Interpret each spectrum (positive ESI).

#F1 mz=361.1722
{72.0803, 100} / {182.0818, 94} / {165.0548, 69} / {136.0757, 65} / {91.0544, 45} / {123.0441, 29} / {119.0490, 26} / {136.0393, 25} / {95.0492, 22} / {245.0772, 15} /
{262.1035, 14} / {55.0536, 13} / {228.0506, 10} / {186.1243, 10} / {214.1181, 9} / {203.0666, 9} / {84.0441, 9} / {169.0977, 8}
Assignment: [M+H]+ of C14H24N4O7; a weak lead is Val-Asn-Glu, CC(C)C(N)C(=O)NC(CC(N)=O)C(=O)NC(CCC(=O)O)C(=O)O or something close to it. Confidence 0.52. RT = 121 s.
Annotated peaks: 262.1035 = C9H16N3O6+ loss of C5H9NO | 245.0772 = C9H13N2O6+ | 228.0506 = C9H10NO6+ | 214.1181 = C9H16N3O3+ | 203.0666 = C7H11N2O5+ | 186.1243 = C8H16N3O2+ | 182.0818 = C9H12NO3+ | 169.0977 = C8H13N2O2+ | 165.0548 = C9H9O3+ | 136.0757 = C8H10NO+ | 136.0393 = C7H6NO2+ | 123.0441 = C7H7O2+ | 119.0490 = C8H7O+ | 95.0492 = C6H7O+ | 91.0544 = C7H7+ | 84.0441 = C4H6NO+ | 72.0803 = C4H10N+ | 55.0536 = C4H7+
Candidates for C14H24N4O7 [M+H]+, with the chance of each: Val-Asn-Glu, CC(C)C(N)C(=O)NC(CC(N)=O)C(=O)NC(CCC(=O)O)C(=O)O 0.42 | not listed 0.58

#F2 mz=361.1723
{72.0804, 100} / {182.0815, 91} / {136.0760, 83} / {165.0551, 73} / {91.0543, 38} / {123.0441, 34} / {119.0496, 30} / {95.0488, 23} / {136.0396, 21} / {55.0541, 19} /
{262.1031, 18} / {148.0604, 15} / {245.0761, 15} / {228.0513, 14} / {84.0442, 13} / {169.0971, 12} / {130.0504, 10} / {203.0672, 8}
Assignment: [M+H]+ of C14H24N4O7; a weak lead is Val-Asn-Glu, CC(C)C(N)C(=O)NC(CC(N)=O)C(=O)NC(CCC(=O)O)C(=O)O or something close to it. Confidence 0.52. RT = 122 s.
Annotated peaks: 262.1031 = C9H16N3O6+ loss of C5H9NO | 245.0761 = C9H13N2O6+ | 228.0513 = C9H10NO6+ | 203.0672 = C7H11N2O5+ | 182.0815 = C9H12NO3+ | 169.0971 = C8H13N2O2+ | 165.0551 = C9H9O3+ | 148.0604 = C5H10NO4+ | 136.0760 = C8H10NO+ | 136.0396 = C7H6NO2+ | 130.0504 = C5H8NO3+ | 123.0441 = C7H7O2+ | 119.0496 = C8H7O+ | 95.0488 = C6H7O+ | 91.0543 = C7H7+ | 84.0442 = C4H6NO+ | 72.0804 = C4H10N+ | 55.0541 = C4H7+
Candidates for C14H24N4O7 [M+H]+, with the chance of each: Val-Asn-Glu, CC(C)C(N)C(=O)NC(CC(N)=O)C(=O)NC(CCC(=O)O)C(=O)O 0.42 | not listed 0.58

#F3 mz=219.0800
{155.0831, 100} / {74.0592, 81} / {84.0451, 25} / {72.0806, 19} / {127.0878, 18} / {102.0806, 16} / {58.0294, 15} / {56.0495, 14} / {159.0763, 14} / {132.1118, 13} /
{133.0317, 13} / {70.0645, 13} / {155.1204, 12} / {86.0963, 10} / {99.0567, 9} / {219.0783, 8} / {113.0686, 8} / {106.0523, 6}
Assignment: Likely formula C8H14N2O3S ([M+H]+, ion C8H15N2O3S+). A better scan would help confirm this. Confidence 0.92. RT = 122 s.
Annotated peaks: 219.0783 = precursor | 159.0763 = C6H11N2O3+ loss of C2H4S | 133.0317 = C5H9O2S+ loss of C3H6N2O | 86.0963 = C5H12N+ | 84.0451 = C4H6NO+ | 74.0592 = C3H8NO+ | 72.0806 = C4H10N+ | 70.0645 = C4H8N+ | 58.0294 = C2H4NO+ | 56.0495 = C3H6N+

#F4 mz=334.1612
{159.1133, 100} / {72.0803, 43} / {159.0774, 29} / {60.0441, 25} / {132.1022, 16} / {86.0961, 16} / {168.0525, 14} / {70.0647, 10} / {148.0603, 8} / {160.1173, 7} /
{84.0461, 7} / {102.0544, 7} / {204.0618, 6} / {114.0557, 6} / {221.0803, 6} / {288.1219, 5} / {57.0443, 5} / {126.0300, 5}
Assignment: [M+H]+ of C13H23N3O7; a weak lead is Ser-Val-Glu, CC(C)C(NC(=O)C(N)CO)C(=O)NC(CCC(=O)O)C(=O)O or something close to it. Likely class: Polypeptides. Confidence 0.51. RT = 122 s.
Annotated peaks: 221.0803 = C12H13O4+ | 204.0618 = C6H10N3O5+ | 168.0525 = C7H8N2O3+• | 159.1133 = C7H15N2O2+ | 159.0774 = C6H11N2O3+ | 148.0603 = C5H10NO4+ | 132.1022 = C6H14NO2+ | 126.0300 = C4H4N3O2+ | 114.0557 = C5H8NO2+ | 102.0544 = C4H8NO2+ | 86.0961 = C5H12N+ | 72.0803 = C4H10N+ | 70.0647 = C4H8N+ | 60.0441 = C2H6NO+ | 57.0443 = C2H5N2+
Candidates for C13H23N3O7 [M+H]+, with the chance of each: Ser-Val-Glu, CC(C)C(NC(=O)C(N)CO)C(=O)NC(CCC(=O)O)C(=O)O 0.35 | not listed 0.65

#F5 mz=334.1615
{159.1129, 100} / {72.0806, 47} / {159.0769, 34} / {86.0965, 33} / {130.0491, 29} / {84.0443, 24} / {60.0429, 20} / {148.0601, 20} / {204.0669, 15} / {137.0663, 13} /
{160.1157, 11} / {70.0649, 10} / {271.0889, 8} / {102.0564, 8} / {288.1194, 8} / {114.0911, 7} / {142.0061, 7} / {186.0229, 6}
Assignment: [M+H]+ of C13H23N3O7; a weak lead is Ser-Val-Glu, CC(C)C(NC(=O)C(N)CO)C(=O)NC(CCC(=O)O)C(=O)O or something close to it. Confidence 0.51. RT = 123 s.
Annotated peaks: 288.1194 = C11H18N3O6+ loss of C2H6O | 159.1129 = C7H15N2O2+ | 159.0769 = C6H11N2O3+ | 148.0601 = C5H10NO4+ | 130.0491 = C5H8NO3+ | 114.0911 = C6H12NO+ | 86.0965 = C5H12N+ | 84.0443 = C4H6NO+ | 72.0806 = C4H10N+ | 70.0649 = C4H8N+
Candidates for C13H23N3O7 [M+H]+, with the chance of each: Ser-Val-Glu, CC(C)C(NC(=O)C(N)CO)C(=O)NC(CCC(=O)O)C(=O)O 0.35 | not listed 0.65

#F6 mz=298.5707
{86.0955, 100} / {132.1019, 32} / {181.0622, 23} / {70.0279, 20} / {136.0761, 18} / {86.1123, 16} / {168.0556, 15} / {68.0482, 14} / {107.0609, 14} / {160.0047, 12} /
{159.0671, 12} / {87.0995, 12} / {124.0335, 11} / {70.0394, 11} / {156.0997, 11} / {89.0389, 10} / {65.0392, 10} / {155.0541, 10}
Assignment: Fragments with one fitting formula: 89.0389 C7H5+, 70.0394 C2H4N3+, 65.0392 C5H5+. No confident formula. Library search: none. RT = 125 s

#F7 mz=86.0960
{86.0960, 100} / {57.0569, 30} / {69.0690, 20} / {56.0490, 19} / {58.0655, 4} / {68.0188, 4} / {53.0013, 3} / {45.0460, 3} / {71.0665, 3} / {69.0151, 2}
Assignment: Likely formula C5H11N ([M+H]+, ion C5H12N+). A better scan would help confirm this. Confidence 0.85. RT = 125 s.
Annotated peaks: 86.0960 = precursor | 69.0690 = C5H9+ loss of NH3 | 58.0655 = C3H8N+ loss of C2H4 | 56.0490 = C3H6N+ loss of C2H6
Candidates for C5H11N [M+H]+, with the chance of each: pentan-2-imine, CCCC(C)=N 0.09 | 2-methylbutan-1-imine, CCC(C)C=N 0.06 | not listed 0.85

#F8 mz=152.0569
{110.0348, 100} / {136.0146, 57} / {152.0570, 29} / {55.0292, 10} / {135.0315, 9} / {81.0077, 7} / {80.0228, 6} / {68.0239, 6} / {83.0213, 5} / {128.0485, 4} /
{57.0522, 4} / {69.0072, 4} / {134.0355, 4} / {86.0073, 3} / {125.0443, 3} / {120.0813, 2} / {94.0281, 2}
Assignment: Composition C5H6N5O+; not identified further. A better scan would help confirm this. Confidence 0.96. RT = 126 s.
Annotated peaks: 152.0570 = precursor | 110.0348 = C4H4N3O+ loss of CH2N2 | 81.0077 = C3HN2O+ loss of C2H5N3 | 55.0292 = C2H3N2+ loss of C3H3N3O

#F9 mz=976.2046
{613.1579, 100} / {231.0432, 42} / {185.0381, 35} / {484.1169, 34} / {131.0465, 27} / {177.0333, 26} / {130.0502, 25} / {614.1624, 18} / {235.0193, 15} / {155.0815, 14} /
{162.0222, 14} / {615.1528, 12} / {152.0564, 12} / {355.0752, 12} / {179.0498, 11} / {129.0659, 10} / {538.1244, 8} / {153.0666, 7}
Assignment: Fragments with one fitting formula: 155.0815 C7H11N2O2+, 130.0502 C5H8NO3+, 129.0659 C5H9N2O2+. No confident formula. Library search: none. RT = 127 s

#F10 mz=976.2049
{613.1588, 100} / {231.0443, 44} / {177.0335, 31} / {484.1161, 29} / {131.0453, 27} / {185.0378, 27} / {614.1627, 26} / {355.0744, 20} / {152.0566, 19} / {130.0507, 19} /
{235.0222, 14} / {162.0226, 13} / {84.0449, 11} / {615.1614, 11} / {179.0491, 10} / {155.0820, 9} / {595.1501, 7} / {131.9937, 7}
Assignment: Fragments with one fitting formula: 155.0820 C7H11N2O2+, 130.0507 C5H8NO3+, 84.0449 C4H6NO+. No confident formula. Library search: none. RT = 128 s

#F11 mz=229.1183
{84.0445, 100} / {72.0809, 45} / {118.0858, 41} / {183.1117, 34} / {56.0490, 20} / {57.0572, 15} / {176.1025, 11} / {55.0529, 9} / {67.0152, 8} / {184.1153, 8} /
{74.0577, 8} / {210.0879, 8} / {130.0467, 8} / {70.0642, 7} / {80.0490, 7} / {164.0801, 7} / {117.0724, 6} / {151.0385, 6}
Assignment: [M+H]+ of C10H16N2O4; a weak lead is Pyroglutamylvaline, CC(C)C(NC(=O)C1CCC(=O)N1)C(=O)O or something close to it. Confidence 0.56. RT = 128 s.
Annotated peaks: 151.0385 = C8H7O3+ loss of C2H10N2O | 118.0858 = C5H12NO2+ | 84.0445 = C4H6NO+ | 80.0490 = C5H6N+ | 72.0809 = C4H10N+ | 56.0490 = C3H6N+
Candidates for C10H16N2O4 [M+H]+, with the chance of each: Pyroglutamylvaline, CC(C)C(NC(=O)C1CCC(=O)N1)C(=O)O 0.56 | not listed 0.44

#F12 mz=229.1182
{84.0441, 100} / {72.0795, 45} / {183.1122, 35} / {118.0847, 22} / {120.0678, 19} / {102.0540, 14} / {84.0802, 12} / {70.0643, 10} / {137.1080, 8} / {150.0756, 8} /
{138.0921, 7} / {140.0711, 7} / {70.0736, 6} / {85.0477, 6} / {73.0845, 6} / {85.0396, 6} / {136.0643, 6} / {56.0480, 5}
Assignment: [M+H]+ of C10H16N2O4; a weak lead is Pyroglutamylvaline, CC(C)C(NC(=O)C1CCC(=O)N1)C(=O)O or something close to it. Confidence 0.58. RT = 129 s.
Annotated peaks: 183.1122 = C9H15N2O2+ loss of CH2O2 | 150.0756 = C5H12NO4+ loss of C5H5N | 140.0711 = C7H10NO2+ loss of C3H7NO2 | 138.0921 = C8H12NO+ loss of C2H5NO3 | 137.1080 = C8H13N2+ loss of C2H4O4 | 120.0678 = C7H8N2+• | 85.0396 = C3H5N2O+ | 84.0802 = C5H10N+ | 84.0441 = C4H6NO+ | 70.0643 = C4H8N+
Candidates for C10H16N2O4 [M+H]+, with the chance of each: Pyroglutamylvaline, CC(C)C(NC(=O)C1CCC(=O)N1)C(=O)O 0.43 | not listed 0.57

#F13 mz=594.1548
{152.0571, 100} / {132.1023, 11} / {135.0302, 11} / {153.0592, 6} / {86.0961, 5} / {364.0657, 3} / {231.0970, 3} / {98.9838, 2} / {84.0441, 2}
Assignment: Likely formula C19H28N7O13P ([M+H]+, ion C19H29N7O13P+). Confidence 0.83. RT = 129 s.
Annotated peaks: 152.0571 = C5H6N5O+ | 135.0302 = C5H3N4O+ | 132.1023 = C6H14NO2+ | 86.0961 = C5H12N+
Candidates for C19H28N7O13P [M+H]+, with the chance of each: CC(O)C(NC(=O)CCC(N)C(=O)OP(=O)(O)OCC1OC(n2cnc3c(=O)[nH]c(N)nc32)C(O)C1O)C(=O)O (in silico) 0.08 | CC(OP(=O)(O)OCC1OC(n2cnc3c(=O)[nH]c(N)nc32)C(O)C1O)C(N)C(=O)NC(CCC(=O)O)C(=O)O (in silico) 0.06 | not listed 0.86

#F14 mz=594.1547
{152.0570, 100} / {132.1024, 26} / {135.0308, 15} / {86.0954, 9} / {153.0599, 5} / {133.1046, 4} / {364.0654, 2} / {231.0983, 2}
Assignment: Ion formula probably C19H29N7O13P+. Confidence 0.83. RT = 129 s.
Annotated peaks: 152.0570 = C5H6N5O+ | 135.0308 = C5H3N4O+ | 132.1024 = C6H14NO2+

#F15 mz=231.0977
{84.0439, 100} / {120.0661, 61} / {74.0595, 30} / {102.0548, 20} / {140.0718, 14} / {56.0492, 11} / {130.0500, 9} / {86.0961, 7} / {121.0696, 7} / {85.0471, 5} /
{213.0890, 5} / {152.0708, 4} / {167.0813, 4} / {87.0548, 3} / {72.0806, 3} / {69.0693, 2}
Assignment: [M+H-H2O]+ of C9H16N2O6; a weak lead is Glu-Thr, CC(O)C(NC(=O)C(N)CCC(=O)O)C(=O)O or something close to it. Confidence 0.61. RT = 130 s.
Annotated peaks: 152.0708 = C8H10NO2+ loss of CH5NO3 | 130.0500 = C5H8NO3+ | 120.0661 = C4H10NO3+ | 102.0548 = C4H8NO2+ | 86.0961 = C5H12N+ | 84.0439 = C4H6NO+ | 74.0595 = C3H8NO+ | 56.0492 = C3H6N+
Candidates, with the chance of each: CC(O)C(NC(=O)C1CCC(=O)N1)C(=O)O as [M+H]+ 0.25 | Glu-Thr, CC(O)C(NC(=O)C(N)CCC(=O)O)C(=O)O as [M+H-H2O]+ 0.20 | gamma-glutamylthreonine, CC(O)C(NC(=O)CCC(N)C(=O)O)C(=O)O as [M+H-H2O]+ 0.04 | not listed 0.51

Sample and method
Source: Pseudomonas aeruginosa
Instrument: timsTOF Pro
Run details: strain: isolate F2165; time: grown to OD600 about 2; material: bacterial cell pellet; method: reversed-phase C18 LC-MS, ESI positive, timsTOF Pro; medium: LB medium; extract: methanol
Data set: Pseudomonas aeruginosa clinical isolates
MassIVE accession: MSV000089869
